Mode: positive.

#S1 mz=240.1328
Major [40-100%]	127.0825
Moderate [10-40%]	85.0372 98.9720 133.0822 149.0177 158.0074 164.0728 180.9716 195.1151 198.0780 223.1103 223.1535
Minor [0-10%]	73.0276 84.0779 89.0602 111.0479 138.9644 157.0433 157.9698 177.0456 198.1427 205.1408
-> By mass alone: 89.0602 C4H9O2+, 73.0276 C3H5O2+. No formula scored well. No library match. It comes off at 0.1 min.

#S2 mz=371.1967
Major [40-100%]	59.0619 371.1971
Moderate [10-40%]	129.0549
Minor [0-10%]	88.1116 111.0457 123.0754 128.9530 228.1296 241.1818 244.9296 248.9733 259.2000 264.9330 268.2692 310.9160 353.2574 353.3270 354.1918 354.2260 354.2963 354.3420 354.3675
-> By mass alone: 129.0549 C6H9O3+, 88.1116 C5H14N+. No formula scored well. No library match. It comes off at 0.1 min.

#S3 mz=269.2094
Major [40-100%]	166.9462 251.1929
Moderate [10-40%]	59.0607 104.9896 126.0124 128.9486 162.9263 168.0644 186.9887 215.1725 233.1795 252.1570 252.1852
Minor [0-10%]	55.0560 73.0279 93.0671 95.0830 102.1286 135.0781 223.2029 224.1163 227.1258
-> By mass alone: 73.0279 C3H5O2+, 59.0607 C2H7N2+. No formula scored well. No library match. It comes off at 0.2 min.

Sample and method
Run type: pooled QC
Method: positive mode QTOF
Data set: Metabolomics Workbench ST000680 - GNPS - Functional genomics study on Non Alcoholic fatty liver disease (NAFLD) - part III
